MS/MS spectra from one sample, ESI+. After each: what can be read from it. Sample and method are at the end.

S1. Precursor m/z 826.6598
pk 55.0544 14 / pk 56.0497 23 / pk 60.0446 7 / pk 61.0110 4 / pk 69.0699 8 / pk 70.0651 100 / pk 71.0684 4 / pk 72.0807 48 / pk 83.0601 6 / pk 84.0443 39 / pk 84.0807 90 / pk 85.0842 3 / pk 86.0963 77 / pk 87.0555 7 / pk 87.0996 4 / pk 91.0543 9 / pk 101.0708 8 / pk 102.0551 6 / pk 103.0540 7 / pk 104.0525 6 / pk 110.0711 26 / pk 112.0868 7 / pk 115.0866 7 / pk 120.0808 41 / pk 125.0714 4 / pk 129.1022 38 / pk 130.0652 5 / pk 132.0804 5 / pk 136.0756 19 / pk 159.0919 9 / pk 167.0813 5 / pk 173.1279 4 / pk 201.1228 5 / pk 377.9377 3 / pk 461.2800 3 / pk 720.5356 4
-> By mass alone: 159.0919 C10H11N2+, 115.0866 C5H11N2O+, 112.0868 C5H10N3+, 110.0711 C5H8N3+, 103.0540 C8H7+, 102.0551 C4H8NO2+, 101.0708 C4H9N2O+, 91.0543 C7H7+, 87.0555 C3H7N2O+, 86.0963 C5H12N+, 84.0807 C5H10N+, 84.0443 C4H6NO+, 83.0601 C4H7N2+, 72.0807 C4H10N+, 70.0651 C4H8N+, 69.0699 C5H9+, 60.0446 C2H6NO+, 56.0497 C3H6N+, 55.0544 C4H7+. RT 5.4 min.

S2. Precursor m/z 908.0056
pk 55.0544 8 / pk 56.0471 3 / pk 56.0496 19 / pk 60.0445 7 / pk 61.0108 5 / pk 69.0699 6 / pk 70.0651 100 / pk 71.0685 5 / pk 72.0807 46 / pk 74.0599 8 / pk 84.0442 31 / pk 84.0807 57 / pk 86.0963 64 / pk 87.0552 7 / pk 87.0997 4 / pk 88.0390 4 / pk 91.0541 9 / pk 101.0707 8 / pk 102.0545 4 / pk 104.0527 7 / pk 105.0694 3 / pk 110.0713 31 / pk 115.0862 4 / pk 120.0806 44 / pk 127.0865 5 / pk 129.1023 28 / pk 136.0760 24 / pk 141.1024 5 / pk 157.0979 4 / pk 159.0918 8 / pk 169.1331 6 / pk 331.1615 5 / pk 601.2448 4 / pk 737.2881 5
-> By mass alone: 159.0918 C10H11N2+, 141.1024 C7H13N2O+, 110.0713 C5H8N3+, 101.0707 C4H9N2O+, 91.0541 C7H7+, 87.0552 C3H7N2O+, 86.0963 C5H12N+, 84.0807 C5H10N+, 84.0442 C4H6NO+, 74.0599 C3H8NO+, 72.0807 C4H10N+, 70.0651 C4H8N+, 69.0699 C5H9+, 60.0445 C2H6NO+, 56.0496 C3H6N+, 55.0544 C4H7+. RT 5.4 min.

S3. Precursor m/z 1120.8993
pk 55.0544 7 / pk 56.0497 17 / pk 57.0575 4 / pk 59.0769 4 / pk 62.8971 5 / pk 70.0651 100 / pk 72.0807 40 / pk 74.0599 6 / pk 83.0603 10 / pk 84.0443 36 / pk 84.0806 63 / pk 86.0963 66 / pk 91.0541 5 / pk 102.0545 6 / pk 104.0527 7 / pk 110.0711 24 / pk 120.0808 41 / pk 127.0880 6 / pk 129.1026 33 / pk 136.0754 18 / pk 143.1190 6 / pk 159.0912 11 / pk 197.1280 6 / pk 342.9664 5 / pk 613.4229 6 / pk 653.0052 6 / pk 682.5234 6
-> By mass alone: 159.0912 C10H11N2+, 110.0711 C5H8N3+, 102.0545 C4H8NO2+, 91.0541 C7H7+, 86.0963 C5H12N+, 84.0806 C5H10N+, 84.0443 C4H6NO+, 83.0603 C4H7N2+, 74.0599 C3H8NO+, 72.0807 C4H10N+, 70.0651 C4H8N+, 56.0497 C3H6N+, 55.0544 C4H7+. RT 5.4 min.

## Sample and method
Species: Mus musculus
MS platform: Q Exactive
Preparation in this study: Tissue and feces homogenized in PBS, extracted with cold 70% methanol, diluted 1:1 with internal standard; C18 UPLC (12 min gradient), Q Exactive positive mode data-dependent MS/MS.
Sample metadata: extract: 70% methanol; material: liver
Project: BAAT knockout mouse metabolome
Accession: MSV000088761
